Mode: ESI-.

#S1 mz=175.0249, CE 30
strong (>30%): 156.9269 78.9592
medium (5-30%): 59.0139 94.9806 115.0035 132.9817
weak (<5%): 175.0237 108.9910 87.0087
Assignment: Ion formula C6H7O6-; adduct and structure open. A better scan would help confirm this. Some main peaks are unassigned, so the spectrum may be mixed. The spectrum may be mixed. RT = 6.0 min

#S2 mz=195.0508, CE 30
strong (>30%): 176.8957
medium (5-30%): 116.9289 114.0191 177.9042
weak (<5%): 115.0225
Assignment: Tentative composition C6H11O7-. The spectrum may be mixed. RT = 6.1 min

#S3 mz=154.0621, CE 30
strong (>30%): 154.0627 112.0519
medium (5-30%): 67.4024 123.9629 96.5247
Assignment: Ion formula C6H8N3O2-; adduct and structure open. A better scan would help confirm this. RT = 6.1 min

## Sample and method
Acquired on: Thermo Orbitrap Exploris 120
Sample: run type: pooled QC; material: Colon; chromatography: HILIC; Premier ZHILIC column (2.1 × 100 mm, 1.7 μm)
Data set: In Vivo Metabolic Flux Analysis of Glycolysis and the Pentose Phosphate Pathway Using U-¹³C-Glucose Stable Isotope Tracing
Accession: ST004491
